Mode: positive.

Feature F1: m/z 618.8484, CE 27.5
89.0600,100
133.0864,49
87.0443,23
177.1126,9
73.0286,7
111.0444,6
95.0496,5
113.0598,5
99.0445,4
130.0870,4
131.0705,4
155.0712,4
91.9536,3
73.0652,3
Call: Small ions: 89.0600 C4H9O2+, 87.0443 C4H7O2+, 73.0286 C3H5O2+. No formula scored well. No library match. The spectrum may be mixed. Retention time: 1.2 min.

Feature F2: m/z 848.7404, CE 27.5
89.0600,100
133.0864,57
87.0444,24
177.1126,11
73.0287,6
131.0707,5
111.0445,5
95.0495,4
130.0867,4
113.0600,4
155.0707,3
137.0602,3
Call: Small ions: 89.0600 C4H9O2+, 87.0444 C4H7O2+, 73.0287 C3H5O2+. No formula scored well. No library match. The spectrum may be mixed. Retention time: 1.2 min.

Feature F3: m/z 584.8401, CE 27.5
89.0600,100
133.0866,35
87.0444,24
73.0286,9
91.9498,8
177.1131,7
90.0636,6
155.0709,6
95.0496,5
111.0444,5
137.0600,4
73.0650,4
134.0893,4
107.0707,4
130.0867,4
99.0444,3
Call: Small ions: 89.0600 C4H9O2+, 87.0444 C4H7O2+, 73.0286 C3H5O2+. No formula scored well. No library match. The spectrum may be mixed. Retention time: 1.2 min.

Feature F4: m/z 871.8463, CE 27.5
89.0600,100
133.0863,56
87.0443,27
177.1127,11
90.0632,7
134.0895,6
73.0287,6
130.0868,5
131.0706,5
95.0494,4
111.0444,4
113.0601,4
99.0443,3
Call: Small ions: 89.0600 C4H9O2+, 87.0443 C4H7O2+, 73.0287 C3H5O2+. No formula scored well. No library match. The spectrum may be mixed. Retention time: 1.2 min.

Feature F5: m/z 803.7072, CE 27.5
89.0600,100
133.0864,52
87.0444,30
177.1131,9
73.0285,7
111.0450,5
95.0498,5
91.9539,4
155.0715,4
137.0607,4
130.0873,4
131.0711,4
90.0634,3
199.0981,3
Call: Small ions: 111.0450 C6H7O2+, 89.0600 C4H9O2+, 87.0444 C4H7O2+, 73.0285 C3H5O2+. No formula scored well. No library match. The spectrum may be mixed. Retention time: 1.2 min.

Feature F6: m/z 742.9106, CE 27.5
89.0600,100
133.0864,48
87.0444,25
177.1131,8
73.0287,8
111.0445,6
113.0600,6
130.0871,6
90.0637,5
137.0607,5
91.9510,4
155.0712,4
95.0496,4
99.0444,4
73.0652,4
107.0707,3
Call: Small ions: 89.0600 C4H9O2+, 87.0444 C4H7O2+, 73.0287 C3H5O2+. No formula scored well. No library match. The spectrum may be mixed. Retention time: 1.2 min.

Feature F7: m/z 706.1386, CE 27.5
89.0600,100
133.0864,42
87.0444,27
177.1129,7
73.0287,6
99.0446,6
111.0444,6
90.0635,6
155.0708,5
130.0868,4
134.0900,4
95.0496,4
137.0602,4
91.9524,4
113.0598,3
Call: Small ions: 89.0600 C4H9O2+, 87.0444 C4H7O2+, 73.0287 C3H5O2+. No formula scored well. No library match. The spectrum may be mixed. Retention time: 1.2 min.

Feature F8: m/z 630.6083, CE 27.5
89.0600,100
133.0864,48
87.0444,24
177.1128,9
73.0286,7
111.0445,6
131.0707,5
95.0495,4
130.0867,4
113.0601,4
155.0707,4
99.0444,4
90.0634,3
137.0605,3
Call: Small ions: 89.0600 C4H9O2+, 87.0444 C4H7O2+, 73.0286 C3H5O2+. No formula scored well. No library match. The spectrum may be mixed. Retention time: 1.2 min.

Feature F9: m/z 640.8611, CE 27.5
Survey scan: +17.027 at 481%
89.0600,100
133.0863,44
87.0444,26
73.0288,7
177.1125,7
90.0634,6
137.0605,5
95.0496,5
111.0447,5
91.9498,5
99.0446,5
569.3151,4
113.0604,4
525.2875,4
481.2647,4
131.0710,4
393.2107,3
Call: Small ions: 89.0600 C4H9O2+, 87.0444 C4H7O2+, 73.0288 C3H5O2+. No formula scored well. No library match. Retention time: 1.2 min.

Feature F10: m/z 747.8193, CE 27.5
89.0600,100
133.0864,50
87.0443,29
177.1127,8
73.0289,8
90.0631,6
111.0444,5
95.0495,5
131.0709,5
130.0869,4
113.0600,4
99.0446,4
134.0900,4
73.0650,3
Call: Small ions: 89.0600 C4H9O2+, 87.0443 C4H7O2+, 73.0289 C3H5O2+. No formula scored well. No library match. The spectrum may be mixed. Retention time: 1.2 min.

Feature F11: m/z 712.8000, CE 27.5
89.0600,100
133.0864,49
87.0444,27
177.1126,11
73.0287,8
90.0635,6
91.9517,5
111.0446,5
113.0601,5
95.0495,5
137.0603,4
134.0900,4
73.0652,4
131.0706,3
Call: Small ions: 89.0600 C4H9O2+, 87.0444 C4H7O2+, 73.0287 C3H5O2+. No formula scored well. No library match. The spectrum may be mixed. Retention time: 1.2 min.

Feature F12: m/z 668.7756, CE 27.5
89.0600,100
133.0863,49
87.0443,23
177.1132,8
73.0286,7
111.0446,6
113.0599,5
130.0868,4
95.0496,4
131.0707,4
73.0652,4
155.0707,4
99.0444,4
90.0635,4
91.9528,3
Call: Small ions: 89.0600 C4H9O2+, 87.0443 C4H7O2+, 73.0286 C3H5O2+. No formula scored well. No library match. The spectrum may be mixed. Retention time: 1.2 min.

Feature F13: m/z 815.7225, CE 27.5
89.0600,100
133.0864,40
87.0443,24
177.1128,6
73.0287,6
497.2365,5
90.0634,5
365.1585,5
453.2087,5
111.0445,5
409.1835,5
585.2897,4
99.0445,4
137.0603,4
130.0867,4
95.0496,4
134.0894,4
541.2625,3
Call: Small ions: 89.0600 C4H9O2+, 87.0443 C4H7O2+, 73.0287 C3H5O2+. No formula scored well. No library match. Retention time: 1.2 min.

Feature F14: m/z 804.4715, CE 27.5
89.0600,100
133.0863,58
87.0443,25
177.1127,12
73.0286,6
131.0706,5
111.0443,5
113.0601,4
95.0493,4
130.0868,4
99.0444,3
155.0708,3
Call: Small ions: 89.0600 C4H9O2+, 87.0443 C4H7O2+, 73.0286 C3H5O2+. No formula scored well. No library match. The spectrum may be mixed. Retention time: 1.2 min.

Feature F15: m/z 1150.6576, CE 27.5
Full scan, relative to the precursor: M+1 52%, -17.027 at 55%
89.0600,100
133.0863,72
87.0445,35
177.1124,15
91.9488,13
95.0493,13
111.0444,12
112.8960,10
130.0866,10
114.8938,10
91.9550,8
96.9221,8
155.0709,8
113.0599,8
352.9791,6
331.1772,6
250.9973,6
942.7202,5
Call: Small ions: 89.0600 C4H9O2+, 87.0445 C4H7O2+. No formula scored well. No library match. Retention time: 1.3 min.

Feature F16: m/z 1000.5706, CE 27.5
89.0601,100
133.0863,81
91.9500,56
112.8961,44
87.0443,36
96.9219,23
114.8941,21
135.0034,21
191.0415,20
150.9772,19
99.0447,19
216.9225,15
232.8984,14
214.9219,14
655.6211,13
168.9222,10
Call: Small ions: 89.0601 C4H9O2+, 87.0443 C4H7O2+. No formula scored well. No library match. Retention time: 1.3 min.

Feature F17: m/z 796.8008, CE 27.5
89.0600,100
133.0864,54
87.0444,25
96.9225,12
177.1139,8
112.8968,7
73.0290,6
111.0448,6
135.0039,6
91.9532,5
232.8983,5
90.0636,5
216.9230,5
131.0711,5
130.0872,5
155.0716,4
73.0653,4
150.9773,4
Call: Small ions: 89.0600 C4H9O2+, 87.0444 C4H7O2+, 73.0290 C3H5O2+. No formula scored well. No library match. The spectrum may be mixed. Retention time: 1.3 min.

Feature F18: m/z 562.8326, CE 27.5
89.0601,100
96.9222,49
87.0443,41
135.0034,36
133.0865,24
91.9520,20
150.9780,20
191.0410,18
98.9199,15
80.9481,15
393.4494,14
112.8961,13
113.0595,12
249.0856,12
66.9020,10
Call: Small ions: 89.0601 C4H9O2+, 87.0443 C4H7O2+. No formula scored well. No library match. The spectrum may be mixed. Retention time: 1.3 min.

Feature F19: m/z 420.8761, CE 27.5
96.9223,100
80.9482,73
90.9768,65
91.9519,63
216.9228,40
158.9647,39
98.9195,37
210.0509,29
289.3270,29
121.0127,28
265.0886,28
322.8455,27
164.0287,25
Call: Reads as inorganic or metal-containing ion. (p = 0.65). Retention time: 1.3 min.

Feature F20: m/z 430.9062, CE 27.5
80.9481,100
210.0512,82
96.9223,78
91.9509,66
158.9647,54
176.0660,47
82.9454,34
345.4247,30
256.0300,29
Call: Reads as inorganic or metal-containing ion. (p = 0.65). Retention time: 1.3 min.

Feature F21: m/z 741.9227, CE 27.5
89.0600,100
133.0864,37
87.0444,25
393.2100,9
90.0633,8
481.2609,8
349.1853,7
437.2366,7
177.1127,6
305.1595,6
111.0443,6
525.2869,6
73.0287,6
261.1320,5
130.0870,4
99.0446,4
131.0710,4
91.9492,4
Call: Small ions: 89.0600 C4H9O2+, 87.0444 C4H7O2+, 73.0287 C3H5O2+. No formula scored well. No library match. Retention time: 1.3 min.

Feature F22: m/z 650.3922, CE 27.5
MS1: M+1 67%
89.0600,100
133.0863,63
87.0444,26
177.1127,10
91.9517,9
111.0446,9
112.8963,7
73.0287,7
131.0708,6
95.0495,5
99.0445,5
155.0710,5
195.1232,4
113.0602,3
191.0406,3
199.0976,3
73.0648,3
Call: Ion C28H60NO15+, likely [M+NH4]+ of C28H56O15; structure open. (p = 0.88). Retention time: 1.3 min.
Candidates, with the chance of each: COC(=O)CCOCCOCCOCCOCCOCCOCCOCCOCCOCCOCCOCCOCCO as [M+NH4]+: 0.24; CC(=O)OCCOCCOCCOCCOCCOCCOCCOCCOCCOCCOCCOCCOCCO as [M+NH4]+: 0.09; NOCCOCCOCCOCCOCCOCCOCCOCCOCCOCCOCCOCCOCCOCCO as [M+H]+: 0.07; O=CCOCCOCCOCCOCCOCCOCCOCCOCCOCCOCCOCCOCCOCCO as [M+NH4]+ (in silico): 0.03; none of these: 0.57
Annotated peaks: 73.0287 C3H5O2+; 87.0444 C4H7O2+; 89.0600 C4H9O2+; 95.0495 C6H7O+; 99.0445 C5H7O2+; 111.0446 C6H7O2+; 131.0708 C6H11O3+; 133.0863 C6H13O3+; 155.0710 C8H11O3+; 177.1127 C8H17O4+; 195.1232 C8H19O5+

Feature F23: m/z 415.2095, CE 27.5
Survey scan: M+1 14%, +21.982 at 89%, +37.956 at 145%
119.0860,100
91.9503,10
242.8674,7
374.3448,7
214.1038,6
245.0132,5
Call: Tentative composition C22H32NaO6+. (p = 0.62). Retention time: 1.7 min.
Annotated peaks: 119.0860 C9H11+

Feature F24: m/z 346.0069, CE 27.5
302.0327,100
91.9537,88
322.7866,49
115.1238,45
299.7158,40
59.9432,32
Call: Reads as inorganic or metal-containing ion. (p = 0.65). Retention time: 2.4 min.

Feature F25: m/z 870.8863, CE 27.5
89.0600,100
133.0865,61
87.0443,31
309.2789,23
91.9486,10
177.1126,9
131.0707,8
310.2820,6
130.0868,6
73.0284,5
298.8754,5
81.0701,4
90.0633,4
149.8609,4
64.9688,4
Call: Small ions: 89.0600 C4H9O2+, 87.0443 C4H7O2+. No formula scored well. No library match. Retention time: 2.5 min.

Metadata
Species: Mus musculus
MS platform: Thermo Q Exactive Orbitrap
Study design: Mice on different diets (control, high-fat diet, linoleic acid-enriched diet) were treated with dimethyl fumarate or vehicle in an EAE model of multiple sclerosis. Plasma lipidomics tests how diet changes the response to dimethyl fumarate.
Treatment: vehicle
Material: blood plasma
Medium: control diet
This injection: diet: ctrl; sample source: Plasma
Dataset: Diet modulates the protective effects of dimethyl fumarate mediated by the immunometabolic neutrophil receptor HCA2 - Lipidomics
